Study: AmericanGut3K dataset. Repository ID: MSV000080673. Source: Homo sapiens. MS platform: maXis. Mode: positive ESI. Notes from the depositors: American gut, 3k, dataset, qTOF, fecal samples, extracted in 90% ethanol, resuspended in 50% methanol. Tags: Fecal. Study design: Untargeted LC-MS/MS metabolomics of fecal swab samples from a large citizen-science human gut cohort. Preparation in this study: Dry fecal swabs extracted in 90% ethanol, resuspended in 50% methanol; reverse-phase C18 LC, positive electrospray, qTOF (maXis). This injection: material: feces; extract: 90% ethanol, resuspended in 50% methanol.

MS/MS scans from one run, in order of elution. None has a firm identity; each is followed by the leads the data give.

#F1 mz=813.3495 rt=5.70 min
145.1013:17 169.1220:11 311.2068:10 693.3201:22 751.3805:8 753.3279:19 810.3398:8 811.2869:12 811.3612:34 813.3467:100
Neutral losses: C2H4O2 to 753.3279. By mass alone: 145.1013 C11H13+. No formula scored well. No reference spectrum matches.

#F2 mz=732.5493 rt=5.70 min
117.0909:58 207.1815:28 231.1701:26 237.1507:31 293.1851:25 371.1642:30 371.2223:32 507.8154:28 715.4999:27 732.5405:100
Best ion formula, uncertain: C36H78NO13+. A better scan would help confirm this.

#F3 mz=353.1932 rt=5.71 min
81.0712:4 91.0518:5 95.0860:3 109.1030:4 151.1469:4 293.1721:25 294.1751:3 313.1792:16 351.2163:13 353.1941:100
Best ion formula, uncertain: C17H30NaO6+.

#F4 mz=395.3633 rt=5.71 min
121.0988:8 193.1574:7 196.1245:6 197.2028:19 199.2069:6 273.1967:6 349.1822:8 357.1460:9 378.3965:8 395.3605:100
Best ion formula, uncertain: C24H47N2O2+. A better scan would help confirm this.

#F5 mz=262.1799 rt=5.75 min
187.0967:3 188.1134:4 189.1251:3 201.1192:3 229.1456:27[C15H19NO+•] 230.1494:9 231.1521:3 244.1682:33[C16H22NO+ loss of H2O] 245.1719:4 262.1786:100[precursor]
C16H24NO2+; most likely C16H23NO2 as [M+H]+. No structure assigned. A better scan would help confirm this.

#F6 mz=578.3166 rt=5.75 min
117.0704:13[C9H9+] 145.1002:18[C11H13+] 159.1150:12 201.1640:100[C15H21+] 202.1699:14 261.1812:7 463.2309:8[C25H35O8+] 501.2701:54[C25H41O10+ loss of C2H7NO2] 502.2708:11 523.2528:9
Best ion formula, uncertain: C27H48NO12+.

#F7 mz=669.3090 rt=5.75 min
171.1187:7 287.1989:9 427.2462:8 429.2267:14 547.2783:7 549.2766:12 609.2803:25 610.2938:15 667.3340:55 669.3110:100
Best ion formula, uncertain: C31H50NaO14+. A better scan would help confirm this.

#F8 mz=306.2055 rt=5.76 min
160.0775:2 172.0735:3 192.8612:2 214.1236:2 229.1473:25 230.1496:3 244.1692:99[C16H22NO+ loss of C2H6O2] 245.1731:15 246.1772:2 306.2059:100[precursor]
C18H28NO3+; most likely C18H27NO3 as [M+H]+. No structure assigned. A better scan would help confirm this.
Ranked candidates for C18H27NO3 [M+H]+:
  0.42 Droxypropine, CCC(=O)C1(c2ccccc2)CCN(CCOCCO)CC1
  0.58 none of these

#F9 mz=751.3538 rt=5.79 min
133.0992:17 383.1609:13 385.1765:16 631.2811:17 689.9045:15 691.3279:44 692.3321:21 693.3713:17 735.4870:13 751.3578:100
No formula scored well. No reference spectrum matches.

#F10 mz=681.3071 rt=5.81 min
349.1863:13[C16H29O8+] 381.2010:14[C22H30NaO4+] 383.2208:13 441.2323:13[C19H37O11+] 483.2855:12 501.2384:17 561.2659:22 621.2870:43[C30H46NaO12+ loss of C2H4O2] 679.3501:20 681.3073:100[precursor]
Best ion formula, uncertain: C32H50NaO14+. A better scan would help confirm this.

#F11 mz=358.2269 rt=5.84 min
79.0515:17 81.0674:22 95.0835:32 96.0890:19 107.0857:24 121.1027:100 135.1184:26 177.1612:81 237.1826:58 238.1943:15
By mass alone: 107.0857 C8H11+. No formula scored well. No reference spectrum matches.

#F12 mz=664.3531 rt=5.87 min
89.0581:25 171.1184:17 227.1802:100[C17H23+] 228.1822:23 287.1969:19 347.2179:15 549.2706:17[C29H41O10+] 587.3036:39[C29H47O12+ loss of C2H7NO2] 609.2877:20 664.3497:19[precursor]
Best ion formula, uncertain: C31H54NO14+. Another ion of the same compound would help confirm this.

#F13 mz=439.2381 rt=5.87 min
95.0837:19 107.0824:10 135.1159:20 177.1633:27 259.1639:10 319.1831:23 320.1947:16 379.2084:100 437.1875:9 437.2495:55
By mass alone: 135.1159 C10H15+. No formula scored well. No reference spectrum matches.

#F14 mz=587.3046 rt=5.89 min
133.0869:15 135.0809:15[C9H11O+] 145.1081:17 185.1317:14[C14H17+] 227.1783:100[C17H23+] 228.1792:16 287.2009:40[C19H27O2+] 347.2296:27 525.3159:16 585.3267:17
Best ion formula, uncertain: C29H47O12+. A better scan would help confirm this.

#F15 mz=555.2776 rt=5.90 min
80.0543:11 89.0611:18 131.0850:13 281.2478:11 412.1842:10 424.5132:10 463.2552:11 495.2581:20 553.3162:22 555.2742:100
Best ion formula, uncertain: C26H44NaO11+. A better scan would help confirm this.

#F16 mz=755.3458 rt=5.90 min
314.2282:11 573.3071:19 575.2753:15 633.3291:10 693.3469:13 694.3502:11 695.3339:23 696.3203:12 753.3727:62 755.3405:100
Best ion formula, uncertain: C35H56NaO16+. Another ion of the same compound would help confirm this.

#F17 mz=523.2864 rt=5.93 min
121.1004:16[C9H13+] 203.1796:51[C15H23+] 345.2054:17 383.2401:20 405.2252:34 443.2661:18 463.2644:22[C24H40NaO7+ loss of C2H4O2] 465.2461:44 521.2673:36 523.2886:100[precursor]
C26H44NaO9+; most likely C26H44O9 as [M+Na]+. No structure assigned.

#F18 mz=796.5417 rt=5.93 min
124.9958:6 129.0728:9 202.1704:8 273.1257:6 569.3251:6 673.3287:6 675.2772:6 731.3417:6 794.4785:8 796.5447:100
Best ion formula, uncertain: C42H80NNaO9P+. Another ion of the same compound would help confirm this.

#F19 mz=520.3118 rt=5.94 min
133.0989:25 147.1158:35[C11H15+] 203.1799:100[C15H23+] 263.1984:30[C17H27O2+] 323.2215:38[C19H31O4+] 381.2627:21[C22H37O5+] 383.2429:61[C21H35O6+] 443.2627:89[C23H39O8+ loss of C2H7NO2] 444.2587:35[C22H38NO8+ loss of C3H8O2] 463.2660:22
Best ion formula, uncertain: C25H46NO10+. A better scan would help confirm this.

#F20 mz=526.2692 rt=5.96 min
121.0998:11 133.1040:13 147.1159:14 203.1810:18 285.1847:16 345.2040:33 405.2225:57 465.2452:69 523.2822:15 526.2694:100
By mass alone: 147.1159 C11H15+. No formula scored well. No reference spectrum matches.

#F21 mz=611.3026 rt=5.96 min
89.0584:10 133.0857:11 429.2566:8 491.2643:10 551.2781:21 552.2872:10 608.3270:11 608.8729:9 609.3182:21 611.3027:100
Best ion formula, uncertain: C29H48NaO12+. A better scan would help confirm this.

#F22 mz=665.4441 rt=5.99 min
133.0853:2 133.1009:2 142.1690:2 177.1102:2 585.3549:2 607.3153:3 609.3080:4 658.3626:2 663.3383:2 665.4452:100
Best ion formula, uncertain: C32H66NaO12+. Another ion of the same compound would help confirm this.

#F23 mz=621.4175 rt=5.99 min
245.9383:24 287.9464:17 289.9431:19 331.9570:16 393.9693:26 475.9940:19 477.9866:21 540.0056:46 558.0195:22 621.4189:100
Best ion formula, uncertain: C30H62NaO11+. Another ion of the same compound would help confirm this. Much of the strong signal is not assigned to this ion.

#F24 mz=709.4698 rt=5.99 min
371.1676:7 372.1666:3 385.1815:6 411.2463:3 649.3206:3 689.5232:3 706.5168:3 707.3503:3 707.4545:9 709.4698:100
Best ion formula, uncertain: C34H70NaO13+. Another ion of the same compound would help confirm this.

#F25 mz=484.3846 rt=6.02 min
89.0585:52[C4H9O2+] 133.0861:29[C6H13O3+] 177.1110:36[C8H17O4+] 221.1349:8 283.1838:8 327.2031:42 328.2049:8 467.3553:100[C24H51O8+ loss of NH3] 468.3627:29 484.3838:76[precursor]
Best ion formula, uncertain: C24H54NO8+. A better scan would help confirm this.
Ranked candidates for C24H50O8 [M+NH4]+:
  0.20 CCCCCCCCCCOCCOCCOCCOCCOCCOCCOCCO
  0.80 none of these

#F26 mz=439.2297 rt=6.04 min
89.0587:6[C4H9O2+] 121.1006:4[C9H13+] 133.0864:3[C6H13O3+] 177.1626:10[C13H21+] 283.1743:4[C12H27O7+] 379.2111:10[C21H31O6+ loss of H5NaO2] 380.2016:4 423.3281:7 437.2498:6 439.2298:100[precursor]
C21H36NaO8+; most likely C21H36O8 as [M+Na]+. No structure assigned.

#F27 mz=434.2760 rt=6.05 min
93.0689:7[C7H9+] 98.9848:17 109.0984:9 121.0982:20 149.1285:12 177.1627:100[C13H21+] 297.2052:24[C17H29O4+] 355.2454:10[C20H35O5+ loss of CH5NO3] 357.2235:34 377.2297:12
Best ion formula, uncertain: C21H40NO8+. A better scan would help confirm this.

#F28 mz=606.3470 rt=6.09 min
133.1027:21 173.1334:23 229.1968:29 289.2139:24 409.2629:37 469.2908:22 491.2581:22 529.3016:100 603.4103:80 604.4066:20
Best ion formula, uncertain: C29H52NO12+. A better scan would help confirm this.

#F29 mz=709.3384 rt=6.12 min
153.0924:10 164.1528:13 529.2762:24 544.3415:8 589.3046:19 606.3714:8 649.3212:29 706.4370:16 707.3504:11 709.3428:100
Best ion formula, uncertain: C34H54NaO14+. A better scan would help confirm this.

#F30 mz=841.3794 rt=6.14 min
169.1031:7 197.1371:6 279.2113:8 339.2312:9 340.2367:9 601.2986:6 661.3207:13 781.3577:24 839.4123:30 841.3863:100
Neutral losses: C2H4O2 to 781.3577. No formula scored well. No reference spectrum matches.

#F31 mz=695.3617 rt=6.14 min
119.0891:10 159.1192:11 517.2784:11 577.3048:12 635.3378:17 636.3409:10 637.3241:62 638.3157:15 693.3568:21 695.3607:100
Best ion formula, uncertain: C36H55O13+. A better scan would help confirm this.

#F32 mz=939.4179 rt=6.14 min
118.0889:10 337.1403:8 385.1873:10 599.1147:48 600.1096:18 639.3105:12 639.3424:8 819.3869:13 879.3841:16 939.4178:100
Best ion formula, uncertain: C44H68NaO20+.

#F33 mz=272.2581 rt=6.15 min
87.0430:3[C4H7O2+] 212.2390:10 213.2451:2 228.2436:2 230.1392:4 230.2472:81[C14H32NO+ loss of C2H2O] 231.2526:11 253.9830:2 254.2456:10 272.2571:100[precursor]
C16H34NO2+; most likely C16H33NO2 as [M+H]+. No structure assigned. A better scan would help confirm this.

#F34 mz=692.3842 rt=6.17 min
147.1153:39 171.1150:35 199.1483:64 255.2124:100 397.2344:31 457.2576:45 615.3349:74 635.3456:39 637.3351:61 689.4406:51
Best ion formula, uncertain: C33H58NO14+. A better scan would help confirm this.
